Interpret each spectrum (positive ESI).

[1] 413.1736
{250.1435 / 100 C14H20NO3+; 232.1334 / 66 C14H18NO2+; 204.1383 / 80 C13H18NO+; 202.1222 / 56 C13H16NO+; 190.1229 / 35 C12H16NO+; 189.1135 / 18 C12H15NO+•; 188.1068 / 28 C12H14NO+; 174.0921 / 40; 162.0914 / 47 C10H12NO+; 134.0587 / 20}
Call: Ion formula probably C19H29N2O6S+. A better scan would help confirm this. Confidence 0.78. RT = 2.0 min

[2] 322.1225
{162.0384 / 24; 160.0421 / 20 C6H10NO2S+; 158.0598 / 17 C10H8NO+; 151.0854 / 15 C8H11N2O+; 146.0615 / 21; 142.0309 / 15 C6H8NOS+; 128.0537 / 18; 118.0667 / 16; 114.0372 / 37 C5H8NS+; 106.0648 / 100 C7H8N+}
Call: Likely formula C15H19N3O3S ([M+H]+, ion C15H20N3O3S+). A better scan would help confirm this. Confidence 0.80. RT = 2.0 min

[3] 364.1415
{229.0904 / 100 C14H15NS+•; 184.0072 / 23; 161.0944 / 28; 160.0772 / 18; 158.1009 / 17; 133.1023 / 28; 130.0509 / 17; 120.0778 / 28; 109.1007 / 17 C8H13+; 106.0644 / 25 C7H8N+}
Call: Likely formula C15H25NO7S ([M+H]+, ion C15H26NO7S+). A better scan would help confirm this. Confidence 0.84. RT = 2.0 min.
Chance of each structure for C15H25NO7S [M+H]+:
NC(CSC(CC(=O)CCCCCCCC(=O)O)C(=O)O)C(=O)O (in silico) 10%
NC(CSC(CC(=O)O)C(=O)CCCCCCCC(=O)O)C(=O)O (in silico) 3%
not listed 87%

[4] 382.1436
{259.0728 / 38 C10H15N2O4S+; 233.0933 / 39 C15H11N3+•; 201.0659 / 64 C11H9N2O2+; 187.0542 / 43; 178.0866 / 100 C10H12NO2+; 173.0712 / 59 C10H9N2O+; 160.0430 / 82 C6H10NO2S+; 118.0654 / 37 C8H8N+; 114.0367 / 49 C5H8NS+; 106.0647 / 89 C7H8N+}
Call: Likely formula C17H23N3O5S ([M+H]+, ion C17H24N3O5S+). A better scan would help confirm this. Confidence 0.75. RT = 2.0 min

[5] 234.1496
{192.1382 / 63 C12H18NO+ (loss of C2H2O); 188.1077 / 100; 173.0840 / 57 C11H11NO+•; 162.0931 / 59; 150.0920 / 68 C9H12NO+ (loss of C5H8O); 148.0766 / 68; 147.0697 / 70; 137.0824 / 50 C8H11NO+•; 133.0518 / 80 C8H7NO+•; 122.0602 / 59 C7H8NO+}
Call: Ion formula C14H20NO2+; adduct and structure open. Confidence 0.99. RT = 2.0 min

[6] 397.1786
{235.1524 / 11; 234.1495 / 100 C14H20NO2+; 216.1388 / 16 C14H18NO+; 192.1388 / 17 C12H18NO+; 176.1072 / 12 C11H14NO+; 148.0762 / 11 C9H10NO+}
Call: Ion formula probably C19H29N2O5S+. Confidence 0.56. RT = 2.0 min

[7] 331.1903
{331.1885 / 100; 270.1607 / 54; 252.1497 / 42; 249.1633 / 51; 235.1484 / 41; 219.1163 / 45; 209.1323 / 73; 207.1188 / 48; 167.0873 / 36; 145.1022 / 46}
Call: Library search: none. Candidate ion formulas, none certain: C20H27O4+ (61% of fragment height). Top candidate: [M+H]+ of C20H26O4. Under C20H27O4+: assigned ions: 249.1633 C19H21+, 235.1484 C18H19+, 219.1163 C17H15+, 209.1323 C16H17+. RT = 2.0 min

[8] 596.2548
{463.2697 / 29; 462.2669 / 100 C22H40NO9+; 338.2552 / 15; 337.2526 / 56 C24H33O+; 319.2420 / 20 C24H31+; 227.1436 / 20 C16H19O+; 209.1327 / 11 C16H17+; 208.0645 / 17; 199.1484 / 9 C15H19+; 126.0220 / 21 C2H8NO3S+}
Call: Tentatively 3-Sulfocholyltaurine, CC(CCC(=O)NCCS(=O)(=O)O)C1CCC2C3C(O)CC4CC(OS(=O)(=O)O)CCC4(C)C3CC(O)C12C or a related isomer (C26H45NO10S2, [M+H]+). Class: Steroids and steroid derivatives. Confidence 0.53. RT = 2.1 min.
Chance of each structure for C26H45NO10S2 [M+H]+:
3-Sulfocholyltaurine, CC(CCC(=O)NCCS(=O)(=O)O)C1CCC2C3C(O)CC4CC(OS(=O)(=O)O)CCC4(C)C3CC(O)C12C 40%
CC(CCC(=O)NCCS(=O)(=O)O)C1CCC2C3C(OS(=O)(=O)O)CC4CC(O)CCC4(C)C3CC(O)C12C 13%
CC(CCC(=O)NCCS(=O)(=O)O)C1CCC2C3C(OS(=O)(=O)O)C(O)C4CC(O)CCC4(C)C3CCC12C 6%
not listed 41%

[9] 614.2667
{480.2773 / 16 C22H42NO10+; 464.2698 / 8; 463.2693 / 31; 462.2662 / 100 C22H40NO9+; 338.2549 / 10; 337.2524 / 47 C24H33O+; 319.2414 / 11 C24H31+; 227.1435 / 9 C16H19O+; 208.0639 / 9 C7H14NO4S+; 126.0214 / 12 C2H8NO3S+}
Call: Ion formula probably C26H48NO11S2+. Another ion of the same compound would help confirm this. Confidence 0.78. RT = 2.1 min

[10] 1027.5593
{498.2869 / 15; 494.2552 / 4; 481.2790 / 13; 480.2769 / 100; 476.2450 / 7; 463.2699 / 6; 462.2655 / 33 C26H40NO4S+; 355.2621 / 9 C24H35O2+; 337.2520 / 9; 126.0217 / 13 C2H8NO3S+}
Call: Ion formula probably C52H87N2O14S2+. Class: Steroids and steroid derivatives. Confidence 0.62. RT = 2.1 min

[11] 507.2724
{385.2790 / 21; 384.2734 / 85 C21H38NO5+; 383.2882 / 18 C21H39N2O4+; 333.2037 / 25 C20H29O4+; 332.1914 / 19; 331.1895 / 100 C20H27O4+; 269.1894 / 27 C19H25O+; 259.1890 / 24 C14H27O4+; 203.1080 / 26; 126.0215 / 46 C2H8NO3S+}
Call: Likely formula C23H42N2O8S ([M+H]+, ion C23H43N2O8S+). A better scan would help confirm this. Confidence 0.71. RT = 2.2 min

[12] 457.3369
{225.1412 / 15; 214.1093 / 19 C13H14N2O+•; 199.1813 / 45; 185.1658 / 19; 165.0912 / 100 C10H13O2+; 145.1015 / 16 C11H13+; 126.0217 / 14; 116.0705 / 57 C5H10NO2+; 106.0657 / 20 C7H8N+; 86.0951 / 31}
Call: Ion formula probably C23H45N4O5+. A better scan would help confirm this. Confidence 0.73. RT = 2.2 min

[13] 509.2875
{509.2863 / 100 C23H45N2O8S+ precursor; 385.2787 / 30; 384.2729 / 88 C21H38NO5+; 383.2888 / 25 C21H39N2O4+; 333.2100 / 23 C17H33O4S+; 330.1741 / 29 C16H28NO4S+; 269.1886 / 24 C19H25O+; 259.1910 / 50 C14H27O4+; 126.0216 / 80 C2H8NO3S+; 85.0268 / 25}
Call: Likely formula C23H44N2O8S ([M+H]+, ion C23H45N2O8S+). Confidence 0.88. RT = 2.2 min.
Chance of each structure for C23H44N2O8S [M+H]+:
C[N+](C)(C)CC(CC(=O)[O-])OC(=O)CCCCCCCCCCCCC(=O)NCCS(=O)(=O)O (in silico) 22%
not listed 78%

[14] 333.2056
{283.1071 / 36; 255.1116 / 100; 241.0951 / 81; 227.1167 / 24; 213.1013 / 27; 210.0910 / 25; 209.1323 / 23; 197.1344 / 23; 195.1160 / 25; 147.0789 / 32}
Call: Ion formula C20H29O4+; adduct and structure open. A better scan would help confirm this. Some main peaks are unassigned, so the spectrum may be mixed. RT = 2.2 min

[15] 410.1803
{235.1510 / 15; 234.1487 / 100 C14H20NO2+; 219.1233 / 11; 218.1181 / 59 C13H16NO2+; 217.1214 / 13 C14H17O2+; 190.0858 / 18 C11H12NO2+; 189.1267 / 14 C13H17O+; 177.0544 / 11 C10H9O3+; 161.0954 / 8 C11H13O+; 147.0452 / 8}
Call: Ion formula probably C20H28NO8+. A better scan would help confirm this. Confidence 0.78. RT = 2.2 min

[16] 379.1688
{234.0950 / 4; 217.1452 / 7; 216.1375 / 16 C14H18NO+; 203.1256 / 10; 202.1231 / 100 C13H16NO+; 201.1145 / 7; 188.1064 / 11 C12H14NO+; 187.0997 / 4; 174.0919 / 12 C11H12NO+}
Call: Likely formula C19H26N2O4S ([M+H]+, ion C19H27N2O4S+). A better scan would help confirm this. Confidence 0.73. RT = 2.3 min

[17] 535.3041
{413.3070 / 25; 412.3050 / 100 C23H42NO5+; 411.3213 / 25 C23H43N2O4+; 376.2143 / 14 C18H34NO5S+; 358.2030 / 23 C18H32NO4S+; 287.2209 / 33 C16H31O4+; 205.1966 / 16; 144.1029 / 17; 126.0217 / 53 C2H8NO3S+; 85.0280 / 22 C4H5O2+}
Call: Likely formula C25H46N2O8S ([M+H]+, ion C25H47N2O8S+). A better scan would help confirm this. Confidence 0.76. RT = 2.3 min.
Chance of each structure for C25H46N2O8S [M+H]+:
C[N+](C)(C)CC(CC(=O)[O-])OC(=O)CCCCCCCC=CCCCCCC(=O)NCCS(=O)(=O)O (in silico) 16%
not listed 84%

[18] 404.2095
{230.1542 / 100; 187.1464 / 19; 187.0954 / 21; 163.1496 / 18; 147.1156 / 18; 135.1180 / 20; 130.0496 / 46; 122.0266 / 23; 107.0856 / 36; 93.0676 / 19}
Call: Ion formula probably C19H34NO6S+. A better scan would help confirm this. RT = 2.3 min

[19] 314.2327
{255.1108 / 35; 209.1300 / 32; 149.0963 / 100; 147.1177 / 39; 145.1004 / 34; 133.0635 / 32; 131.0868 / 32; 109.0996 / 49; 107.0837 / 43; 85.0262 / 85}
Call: Ion formula probably C17H32NO4+. Some main peaks are unassigned, so the spectrum may be mixed. RT = 2.4 min

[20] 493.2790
{317.2467 / 25 C21H33O2+; 300.2408 / 23; 299.2362 / 100 C21H31O+; 281.2262 / 65 C21H29+; 271.2045 / 38 C19H27O+; 189.1277 / 16 C13H17O+; 161.1329 / 17 C12H17+; 159.1174 / 19 C12H15+; 135.1158 / 17 C10H15+; 111.0798 / 15 C7H11O+}
Call: Ion formula probably C27H41O8+. Class: Steroids and steroid derivatives. Confidence 0.73. RT = 2.4 min.
Chance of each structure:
CC(=O)C1CCC2C3CC=C4CC(OC5OC(C(=O)O)C(O)C(O)C5O)CCC4(C)C3CCC12C as [M+H]+ (in silico) 9%
17alpha-hydroxypregnanolone glucuronide, CC(=O)C1(O)CCC2C3CCC4CC(OC5OC(C(=O)O)C(O)C(O)C5O)CCC4(C)C3CCC21C as [M+H-H2O]+ 3%
not listed 88%

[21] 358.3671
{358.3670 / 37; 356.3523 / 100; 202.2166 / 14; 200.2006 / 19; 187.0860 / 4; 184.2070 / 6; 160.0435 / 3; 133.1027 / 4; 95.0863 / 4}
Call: Ion formula C22H48NO2+; adduct and structure open. A better scan would help confirm this. RT = 2.4 min

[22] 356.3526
{356.3511 / 100 C22H46NO2+ precursor; 202.2185 / 10; 201.2042 / 3; 200.2005 / 16 C12H26NO+; 184.2058 / 4 C12H26N+; 159.1177 / 2; 144.0974 / 2; 121.1022 / 2; 95.0870 / 3; 85.0279 / 3 C4H5O2+}
Call: Ion formula probably C22H46NO2+. Confidence 0.84. RT = 2.4 min

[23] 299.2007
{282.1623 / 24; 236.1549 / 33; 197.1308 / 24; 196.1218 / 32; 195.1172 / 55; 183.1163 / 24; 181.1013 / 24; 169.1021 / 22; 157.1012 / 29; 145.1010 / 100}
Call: Ion formula C20H27O2+; adduct and structure open. RT = 2.4 min

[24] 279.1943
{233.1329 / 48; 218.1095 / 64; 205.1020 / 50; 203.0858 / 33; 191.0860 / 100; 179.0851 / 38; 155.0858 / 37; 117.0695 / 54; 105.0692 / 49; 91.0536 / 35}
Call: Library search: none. No formula scored well. Small ions: 117.0695 C9H9+, 105.0692 C8H9+, 91.0536 C7H7+. Possible markers: 91.0536 (benzyl or tropylium). RT = 2.4 min

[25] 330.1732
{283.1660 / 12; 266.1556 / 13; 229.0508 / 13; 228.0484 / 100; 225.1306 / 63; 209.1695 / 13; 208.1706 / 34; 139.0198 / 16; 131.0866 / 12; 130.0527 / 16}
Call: Ion formula probably C16H28NO4S+. A better scan would help confirm this. RT = 2.4 min

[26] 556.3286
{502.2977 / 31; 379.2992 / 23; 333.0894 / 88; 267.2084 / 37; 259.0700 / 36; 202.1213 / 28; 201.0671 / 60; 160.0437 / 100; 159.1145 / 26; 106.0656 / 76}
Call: Ion formula C29H50NO7S+; adduct and structure open. A better scan would help confirm this. RT = 2.5 min

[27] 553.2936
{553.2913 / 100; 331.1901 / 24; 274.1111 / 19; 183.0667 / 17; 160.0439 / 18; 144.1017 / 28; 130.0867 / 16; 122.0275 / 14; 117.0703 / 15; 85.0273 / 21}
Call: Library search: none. No formula scored well. Small ions: 144.1017 C7H14NO2+, 130.0867 C6H12NO2+, 117.0703 C9H9+. RT = 2.5 min

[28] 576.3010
{204.0869 / 58 C8H14NO5+; 187.0820 / 12; 186.0756 / 68 C8H12NO4+; 168.0660 / 25 C8H10NO3+; 144.0655 / 100 C6H10NO3+; 138.0556 / 90 C7H8NO2+; 127.0395 / 11 C6H7O3+; 126.0548 / 62 C6H8NO2+; 98.0603 / 10 C5H8NO+; 96.0440 / 13 C5H6NO+}
Call: Ion formula probably C27H46NO12+. Confidence 0.75. RT = 2.5 min

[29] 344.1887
{284.1682 / 8 C15H26NO2S+ (loss of C2H4O2); 258.1520 / 5 C13H24NO2S+ (loss of C4H6O2); 240.1959 / 12 C14H26NO2+; 240.1497 / 18; 239.1468 / 100 C14H23OS+; 223.1721 / 9; 222.1861 / 45; 212.1470 / 5 C12H22NS+; 139.0216 / 8 C7H7OS+; 95.0843 / 7}
Call: Ion formula probably C17H30NO4S+. Confidence 0.57. RT = 2.5 min

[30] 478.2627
{353.2448 / 72 C24H33O2+; 335.2375 / 53 C24H31O+; 330.2050 / 39 C20H28NO3+; 286.2178 / 40 C16H32NOS+; 217.1606 / 70 C12H25OS+; 208.0649 / 34; 199.1480 / 60 C15H19+; 159.1169 / 32 C12H15+; 157.1013 / 37 C12H13+; 126.0216 / 100 C2H8NO3S+}
Call: Likely formula C26H39NO5S ([M+H]+, ion C26H40NO5S+). Class: Steroids and steroid derivatives. Confidence 0.87. RT = 2.5 min.
Chance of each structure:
CC(CCC(=O)NCCS(=O)(=O)O)C1CCC2C3C=CC4=CC(=O)CCC4(C)C3CCC12C as [M+H]+ (in silico) 17%
CC(CCC(=O)NCCS(=O)(=O)O)C1CCC2C3C(O)CC4=CC(=O)CCC4(C)C3CCC12C as [M+H-H2O]+ 6%
not listed 77%

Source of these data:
Source: Mus musculus
MS platform: impact
Sample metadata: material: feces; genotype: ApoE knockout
Study: ApoE-Knockout Mice Hypoxia Antibiotics
Tags: Fecal, Mouse, Hypoxia
MassIVE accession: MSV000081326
